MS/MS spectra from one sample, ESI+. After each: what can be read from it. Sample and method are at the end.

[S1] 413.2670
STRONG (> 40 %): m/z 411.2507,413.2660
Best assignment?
Ion formula C24H38NaO4+; adduct and structure open. RT 365 s.

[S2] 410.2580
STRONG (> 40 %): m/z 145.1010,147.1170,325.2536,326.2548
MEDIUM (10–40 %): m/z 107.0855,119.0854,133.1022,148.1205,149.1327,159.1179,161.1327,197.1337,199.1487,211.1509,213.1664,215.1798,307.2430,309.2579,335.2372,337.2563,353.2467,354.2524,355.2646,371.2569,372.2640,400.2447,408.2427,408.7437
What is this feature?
Small ions: 161.1327 C12H17+, 149.1327 C11H17+, 147.1170 C11H15+, 145.1010 C11H13+, 119.0854 C9H11+, 107.0855 C8H11+. RT 365 s.

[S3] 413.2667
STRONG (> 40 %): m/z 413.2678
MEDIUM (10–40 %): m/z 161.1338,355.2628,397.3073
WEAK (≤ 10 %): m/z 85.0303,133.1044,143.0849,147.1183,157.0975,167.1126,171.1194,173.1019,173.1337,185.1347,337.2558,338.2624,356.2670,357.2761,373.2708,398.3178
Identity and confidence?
Ion formula C24H38NaO4+; adduct and structure open. RT 386 s.

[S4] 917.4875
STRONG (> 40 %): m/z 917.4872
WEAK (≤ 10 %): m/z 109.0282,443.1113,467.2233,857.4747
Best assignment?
Tentative composition C47H74NaO16+. This scan alone may not settle the call. RT 392 s.
Annotated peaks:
  109.0282: C6H5O2+
  467.2233: C31H31O4+
  917.4872: C47H74NaO16+ precursor

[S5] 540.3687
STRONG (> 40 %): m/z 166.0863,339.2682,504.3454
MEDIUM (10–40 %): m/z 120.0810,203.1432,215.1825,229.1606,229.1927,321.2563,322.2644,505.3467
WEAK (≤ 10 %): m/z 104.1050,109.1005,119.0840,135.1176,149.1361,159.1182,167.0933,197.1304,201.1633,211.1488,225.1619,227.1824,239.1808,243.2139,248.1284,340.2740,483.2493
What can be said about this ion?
[M+H]+ of C33H49NO5; probably Phe-DCA, CC(CCC(=O)NC(Cc1ccccc1)C(=O)O)C1CCC2C3CCC4CC(O)CCC4(C)C3CC(O)C12C or a near isomer. Likely class: Steroids and steroid derivatives. This scan alone may not settle the call. RT 397 s.
Annotated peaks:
  109.1005: C8H13+
  120.0810: C8H10N+
  135.1176: C10H15+
  166.0863: C9H12NO2+
  201.1633: C15H21+
  203.1432: C14H19O+
  211.1488: C16H19+
  239.1808: C18H23+
  248.1284: C14H18NO3+
  339.2682: C24H35O+
Structure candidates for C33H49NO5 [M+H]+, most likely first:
  Phe-DCA, CC(CCC(=O)NC(Cc1ccccc1)C(=O)O)C1CCC2C3CCC4CC(O)CCC4(C)C3CC(O)C12C (33%)
  Phenylalanine conjugated chenodeoxycholic acid, CC(CCC(=O)NC(Cc1ccccc1)C(=O)O)C1CCC2C3C(O)CC4CC(O)CCC4(C)C3CCC12C (8%)
  other (59%)

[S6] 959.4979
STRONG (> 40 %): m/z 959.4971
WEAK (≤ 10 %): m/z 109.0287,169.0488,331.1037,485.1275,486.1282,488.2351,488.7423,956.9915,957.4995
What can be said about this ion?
Likely formula C49H76O17 ([M+Na]+, ion C49H76NaO17+). This ion alone may not settle the call. RT 417 s.
Annotated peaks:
  109.0287: C6H5O2+
  331.1037: C14H19O9+
  485.1275: C19H26NaO13+
  488.2351: C34H32O3+•
  959.4971: C49H76NaO17+ precursor

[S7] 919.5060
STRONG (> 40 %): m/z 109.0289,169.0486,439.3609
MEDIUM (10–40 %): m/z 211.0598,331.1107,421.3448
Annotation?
Ion formula C49H75O16+; adduct and structure open. This scan alone may not settle the call. RT 418 s.

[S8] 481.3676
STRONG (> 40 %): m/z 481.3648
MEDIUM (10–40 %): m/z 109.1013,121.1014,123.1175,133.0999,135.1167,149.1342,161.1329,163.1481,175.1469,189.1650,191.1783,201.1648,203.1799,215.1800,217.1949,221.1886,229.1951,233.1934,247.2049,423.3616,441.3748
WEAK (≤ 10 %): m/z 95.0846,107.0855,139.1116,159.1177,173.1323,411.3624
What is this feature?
Likely formula C30H50O3 ([M+Na]+, ion C30H50NaO3+). RT 457 s.
Annotated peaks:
  107.0855: C8H11+
  109.1013: C8H13+
  121.1014: C9H13+
  123.1175: C9H15+
  135.1167: C10H15+
  139.1116: C9H15O+
  159.1177: C12H15+
  161.1329: C12H17+
  163.1481: C12H19+
  173.1323: C13H17+
  189.1650: C14H21+
  201.1648: C15H21+
  203.1799: C15H23+
  215.1800: C16H23+
  217.1949: C16H25+
  221.1886: C13H26NaO+
  229.1951: C17H25+
  411.3624: C29H47O+ loss of CH3NaO2
  441.3748: C30H49O2+ loss of HNaO
  481.3648: C30H50NaO3+ precursor

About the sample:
Source: Acinonyx jubatus
MS platform: maXis
Method: C18 positive ESI maXis
Treatment: diet change to new meat diet
Time: Day 9
Health: healthy
Material: feces
Project: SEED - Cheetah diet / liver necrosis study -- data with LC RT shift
